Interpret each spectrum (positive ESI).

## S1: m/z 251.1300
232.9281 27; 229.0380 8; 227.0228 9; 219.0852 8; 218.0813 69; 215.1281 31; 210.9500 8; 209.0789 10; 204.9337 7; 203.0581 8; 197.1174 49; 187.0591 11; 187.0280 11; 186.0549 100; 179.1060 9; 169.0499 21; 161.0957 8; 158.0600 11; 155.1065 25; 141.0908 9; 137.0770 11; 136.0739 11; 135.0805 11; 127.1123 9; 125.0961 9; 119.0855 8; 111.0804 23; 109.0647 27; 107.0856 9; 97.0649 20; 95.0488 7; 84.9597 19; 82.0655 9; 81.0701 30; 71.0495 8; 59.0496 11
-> Fragments with one fitting formula: 127.1123 C8H15O+, 119.0855 C9H11+, 107.0856 C8H11+, 82.0655 C5H8N+, 81.0701 C6H9+, 71.0495 C4H7O+, 59.0496 C3H7O+. No confident formula. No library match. RT 1.1 min.

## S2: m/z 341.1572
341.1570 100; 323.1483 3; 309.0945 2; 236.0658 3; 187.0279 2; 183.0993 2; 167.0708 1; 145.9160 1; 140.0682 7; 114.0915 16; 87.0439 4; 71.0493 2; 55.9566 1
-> Fragments with one fitting formula: 114.0915 C6H12NO+, 87.0439 C4H7O2+. No confident formula. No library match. RT 1.1 min.

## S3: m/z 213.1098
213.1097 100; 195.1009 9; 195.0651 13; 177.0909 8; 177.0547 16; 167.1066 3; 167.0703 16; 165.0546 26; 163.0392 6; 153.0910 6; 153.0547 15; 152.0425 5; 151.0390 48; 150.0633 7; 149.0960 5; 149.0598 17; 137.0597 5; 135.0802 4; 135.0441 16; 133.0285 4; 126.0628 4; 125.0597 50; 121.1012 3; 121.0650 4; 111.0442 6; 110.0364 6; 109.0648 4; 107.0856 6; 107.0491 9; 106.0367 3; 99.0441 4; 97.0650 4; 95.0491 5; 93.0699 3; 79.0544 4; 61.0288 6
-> Best ion formula, uncertain: C9H18NaO4+. The call may need more than this one scan. Some main peaks are unassigned, so the spectrum may be mixed. RT 1.1 min.

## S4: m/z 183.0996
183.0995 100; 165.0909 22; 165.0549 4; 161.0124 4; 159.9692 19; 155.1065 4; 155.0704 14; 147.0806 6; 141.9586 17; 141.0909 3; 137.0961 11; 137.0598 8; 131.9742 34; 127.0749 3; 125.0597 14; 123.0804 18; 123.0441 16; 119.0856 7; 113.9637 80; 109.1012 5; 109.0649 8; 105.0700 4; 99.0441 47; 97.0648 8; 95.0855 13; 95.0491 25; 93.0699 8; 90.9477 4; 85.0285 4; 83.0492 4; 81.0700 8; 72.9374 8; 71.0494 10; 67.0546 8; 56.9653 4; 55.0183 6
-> Best ion formula, uncertain: C6H11N6O+. A better scan would help confirm this. RT 1.2 min.

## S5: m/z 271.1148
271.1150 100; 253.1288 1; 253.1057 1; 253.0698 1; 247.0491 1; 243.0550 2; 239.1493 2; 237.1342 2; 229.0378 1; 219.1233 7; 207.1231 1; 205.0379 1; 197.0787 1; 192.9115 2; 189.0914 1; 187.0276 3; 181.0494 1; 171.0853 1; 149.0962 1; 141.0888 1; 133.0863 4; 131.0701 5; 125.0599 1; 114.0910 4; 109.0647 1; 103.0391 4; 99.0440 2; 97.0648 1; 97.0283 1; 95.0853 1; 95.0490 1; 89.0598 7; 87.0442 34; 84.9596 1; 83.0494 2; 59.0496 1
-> Best ion formula, uncertain: C11H20NaO6+. Another ion of the same compound would help confirm this. Confidence 0.81. RT 1.1 min.
Fragment ions: 83.0494 C5H7O+ | 87.0442 C4H7O2+ | 89.0598 C4H9O2+ | 99.0440 C5H7O2+ | 103.0391 C4H7O3+ | 131.0701 C6H11O3+ | 219.1233 C10H19O5+ (CHNaO lost) | 271.1150 C11H20NaO6+ precursor

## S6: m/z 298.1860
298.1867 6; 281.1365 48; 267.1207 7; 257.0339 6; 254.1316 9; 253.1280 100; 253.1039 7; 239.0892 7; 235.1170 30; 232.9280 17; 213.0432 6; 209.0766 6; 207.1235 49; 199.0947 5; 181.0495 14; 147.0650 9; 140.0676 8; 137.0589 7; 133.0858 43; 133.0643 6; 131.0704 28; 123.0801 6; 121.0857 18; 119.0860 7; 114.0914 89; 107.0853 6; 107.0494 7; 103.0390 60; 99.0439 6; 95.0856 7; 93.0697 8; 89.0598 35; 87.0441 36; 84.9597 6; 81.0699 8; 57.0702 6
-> Ion formula C12H28NO7+; adduct and structure open. A better scan would help confirm this. Confidence 0.93. RT 1.2 min.
Fragment ions: 57.0702 C4H9+ | 81.0699 C6H9+ | 87.0441 C4H7O2+ | 89.0598 C4H9O2+ | 93.0697 C7H9+ | 95.0856 C7H11+ | 99.0439 C5H7O2+ | 103.0390 C4H7O3+ | 107.0494 C7H7O+ | 107.0853 C8H11+ | 119.0860 C9H11+ | 131.0704 C6H11O3+ | 133.0643 C9H9O+ | 137.0589 C8H9O2+ | 147.0650 C6H11O4+ | 207.1235 C9H19O5+ (C3H9NO2 lost) | 235.1170 C10H19O6+ (C2H9NO lost) | 253.1280 C10H21O7+ (C2H7N lost) | 298.1867 C12H28NO7+ precursor

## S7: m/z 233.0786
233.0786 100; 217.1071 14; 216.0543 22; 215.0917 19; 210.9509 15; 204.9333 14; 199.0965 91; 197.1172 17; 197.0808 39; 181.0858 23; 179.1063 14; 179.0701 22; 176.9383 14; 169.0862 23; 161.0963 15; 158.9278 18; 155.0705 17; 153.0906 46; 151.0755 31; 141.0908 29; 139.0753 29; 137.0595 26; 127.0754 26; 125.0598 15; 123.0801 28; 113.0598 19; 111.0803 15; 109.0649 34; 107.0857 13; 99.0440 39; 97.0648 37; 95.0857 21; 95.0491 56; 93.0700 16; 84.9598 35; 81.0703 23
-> Best ion formula, uncertain: C11H14NaO4+. A better scan would help confirm this. Confidence 0.87. RT 1.1 min.
Fragment ions: 81.0703 C6H9+ | 93.0700 C7H9+ | 95.0491 C6H7O+ | 95.0857 C7H11+ | 97.0648 C6H9O+ | 99.0440 C5H7O2+ | 107.0857 C8H11+ | 109.0649 C7H9O+ | 111.0803 C7H11O+ | 113.0598 C6H9O2+ | 125.0598 C7H9O2+ | 127.0754 C7H11O2+ | 137.0595 C8H9O2+ (C3H5NaO2 lost) | 139.0753 C8H11O2+ (C3H3NaO2 lost) | 141.0908 C8H13O2+ (C3HNaO2 lost) | 151.0755 C9H11O2+ (C2H3NaO2 lost) | 153.0906 C9H13O2+ (C2HNaO2 lost) | 155.0705 C8H11O3+ (C3H3NaO lost) | 169.0862 C9H13O3+ (C2HNaO lost) | 179.0701 C10H11O3+ (CH3NaO lost) | 181.0858 C10H13O3+ (CHNaO lost) | 197.0808 C10H13O4+ (CHNa lost) | 233.0786 C11H14NaO4+ precursor

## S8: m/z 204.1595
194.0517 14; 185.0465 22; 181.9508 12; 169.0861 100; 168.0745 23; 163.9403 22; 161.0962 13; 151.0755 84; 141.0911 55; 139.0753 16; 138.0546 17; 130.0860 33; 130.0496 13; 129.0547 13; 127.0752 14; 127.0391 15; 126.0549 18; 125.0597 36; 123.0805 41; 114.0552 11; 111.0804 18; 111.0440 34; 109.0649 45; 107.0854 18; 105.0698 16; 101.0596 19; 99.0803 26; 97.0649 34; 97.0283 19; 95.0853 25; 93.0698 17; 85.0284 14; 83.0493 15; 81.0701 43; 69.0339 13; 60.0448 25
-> Best ion formula, uncertain: C10H22NO3+. Confidence 0.59. RT 1.2 min.
Fragment ions: 69.0339 C4H5O+ | 81.0701 C6H9+ | 83.0493 C5H7O+ | 85.0284 C4H5O2+ | 93.0698 C7H9+ | 95.0853 C7H11+ | 97.0283 C5H5O2+ | 97.0649 C6H9O+ | 99.0803 C6H11O+ | 101.0596 C5H9O2+ | 105.0698 C8H9+ (C2H13NO3 lost) | 107.0854 C8H11+ (C2H11NO3 lost) | 109.0649 C7H9O+ (C3H13NO2 lost) | 111.0440 C6H7O2+ (C4H15NO lost) | 111.0804 C7H11O+ (C3H11NO2 lost) | 127.0752 C7H11O2+ (C3H11NO lost) | 141.0911 C8H13O2+ (C2H9NO lost)

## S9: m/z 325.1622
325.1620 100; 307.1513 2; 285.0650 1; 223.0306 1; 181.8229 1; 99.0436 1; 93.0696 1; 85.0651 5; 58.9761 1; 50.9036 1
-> Best ion formula, uncertain: C15H26NaO6+. Confidence 0.78. RT 1.2 min.
Fragment ions: 85.0651 C5H9O+ | 93.0696 C7H9+ | 99.0436 C5H7O2+ | 307.1513 C15H24NaO5+ (H2O lost) | 325.1620 C15H26NaO6+ precursor
Possible structures for C15H26O6 [M+Na]+ (probability): CC(=O)CC1OCC(CC2OC2C(C)C(C)O)C(O)C1O, p=11% | not listed, p=89%

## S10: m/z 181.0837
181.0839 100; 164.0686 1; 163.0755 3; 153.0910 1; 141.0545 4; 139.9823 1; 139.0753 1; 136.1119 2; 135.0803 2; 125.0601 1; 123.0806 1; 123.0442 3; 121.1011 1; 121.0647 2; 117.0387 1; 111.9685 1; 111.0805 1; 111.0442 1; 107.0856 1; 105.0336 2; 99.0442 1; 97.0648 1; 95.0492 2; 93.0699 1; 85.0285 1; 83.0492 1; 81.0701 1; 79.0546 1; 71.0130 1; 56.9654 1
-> Best ion formula, uncertain: C8H14NaO3+. RT 1.2 min.

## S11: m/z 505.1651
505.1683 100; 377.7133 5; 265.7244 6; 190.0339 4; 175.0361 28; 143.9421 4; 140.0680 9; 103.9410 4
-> Best ion formula, uncertain: C23H30NaO11+. A better scan would help confirm this. RT 1.1 min.

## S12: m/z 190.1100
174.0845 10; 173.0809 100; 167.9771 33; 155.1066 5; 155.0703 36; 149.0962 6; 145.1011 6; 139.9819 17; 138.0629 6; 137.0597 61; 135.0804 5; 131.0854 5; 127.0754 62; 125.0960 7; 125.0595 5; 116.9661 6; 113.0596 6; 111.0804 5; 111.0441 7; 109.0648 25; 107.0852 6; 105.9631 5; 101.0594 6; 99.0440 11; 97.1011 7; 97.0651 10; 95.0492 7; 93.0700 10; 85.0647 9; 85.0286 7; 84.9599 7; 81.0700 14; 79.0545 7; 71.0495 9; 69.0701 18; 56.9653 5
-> Fragments with one fitting formula: 145.1011 C11H13+, 97.1011 C7H13+, 81.0700 C6H9+, 69.0701 C5H9+. No confident formula. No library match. RT 1.2 min.

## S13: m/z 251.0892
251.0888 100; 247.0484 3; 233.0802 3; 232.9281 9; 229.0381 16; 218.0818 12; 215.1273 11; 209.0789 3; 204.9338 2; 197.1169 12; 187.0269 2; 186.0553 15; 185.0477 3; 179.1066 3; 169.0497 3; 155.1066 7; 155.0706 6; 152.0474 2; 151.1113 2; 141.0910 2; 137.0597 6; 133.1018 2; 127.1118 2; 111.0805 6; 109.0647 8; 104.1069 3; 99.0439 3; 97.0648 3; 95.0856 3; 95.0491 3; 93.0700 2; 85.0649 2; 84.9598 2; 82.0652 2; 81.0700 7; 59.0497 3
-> Best ion formula, uncertain: C11H16NaO5+. A better scan would help confirm this. RT 1.2 min.

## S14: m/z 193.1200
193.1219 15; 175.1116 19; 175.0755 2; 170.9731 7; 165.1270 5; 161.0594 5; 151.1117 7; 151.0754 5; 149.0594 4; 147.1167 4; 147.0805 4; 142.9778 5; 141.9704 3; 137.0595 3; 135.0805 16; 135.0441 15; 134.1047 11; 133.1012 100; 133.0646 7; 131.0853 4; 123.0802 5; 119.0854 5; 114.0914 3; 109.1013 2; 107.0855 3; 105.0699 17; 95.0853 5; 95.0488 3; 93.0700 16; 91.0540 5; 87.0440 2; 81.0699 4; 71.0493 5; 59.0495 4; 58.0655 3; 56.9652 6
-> C12H17O2+; most likely C12H16O2 as [M+H]+. No structure assigned. Confidence 0.70. RT 1.1 min.
Fragment ions: 59.0495 C3H7O+ | 71.0493 C4H7O+ | 81.0699 C6H9+ | 91.0540 C7H7+ | 93.0700 C7H9+ | 95.0853 C7H11+ (C5H6O2 lost) | 105.0699 C8H9+ (C4H8O2 lost) | 119.0854 C9H11+ (C3H6O2 lost) | 131.0853 C10H11+ (C2H6O2 lost) | 133.0646 C9H9O+ (C3H8O lost) | 135.0441 C8H7O2+ (C4H10 lost) | 147.0805 C10H11O+ (C2H6O lost) | 151.0754 C9H11O2+ (C3H6 lost) | 151.1117 C10H15O+ (C2H2O lost) | 165.1270 C11H17O+ (CO lost) | 175.1116 C12H15O+ (H2O lost) | 193.1219 C12H17O2+ precursor

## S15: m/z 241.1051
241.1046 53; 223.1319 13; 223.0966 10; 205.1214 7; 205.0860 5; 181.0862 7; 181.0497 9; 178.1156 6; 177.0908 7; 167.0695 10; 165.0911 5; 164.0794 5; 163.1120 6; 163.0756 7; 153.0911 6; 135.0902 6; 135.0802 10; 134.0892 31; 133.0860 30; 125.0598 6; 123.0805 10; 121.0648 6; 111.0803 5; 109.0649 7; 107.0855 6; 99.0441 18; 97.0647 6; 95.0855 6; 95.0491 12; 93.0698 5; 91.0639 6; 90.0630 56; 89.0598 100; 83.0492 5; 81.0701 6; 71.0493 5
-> Fragments with one fitting formula: 95.0855 C7H11+, 89.0598 C4H9O2+, 81.0701 C6H9+, 71.0493 C4H7O+. Possible markers: 89.0598 (polyethylene glycol unit). No confident formula. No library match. RT 1.2 min.

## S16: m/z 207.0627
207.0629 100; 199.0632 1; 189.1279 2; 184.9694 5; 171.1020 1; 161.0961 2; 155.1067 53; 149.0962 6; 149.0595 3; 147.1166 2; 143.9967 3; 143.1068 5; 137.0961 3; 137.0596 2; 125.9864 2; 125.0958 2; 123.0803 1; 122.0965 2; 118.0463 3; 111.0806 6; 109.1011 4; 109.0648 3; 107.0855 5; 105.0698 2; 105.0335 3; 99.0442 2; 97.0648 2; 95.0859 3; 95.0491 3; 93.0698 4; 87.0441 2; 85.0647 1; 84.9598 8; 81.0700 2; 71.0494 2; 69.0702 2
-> Best ion formula, uncertain: C9H12NaO4+. RT 1.1 min.

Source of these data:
Source: Homo sapiens
MS platform: Q Exactive
Run details: material: arm skin swab; extract: ethanol-water (9:1); time: day 4; method: C18 reverse phase, positive ESI, Q Exactive
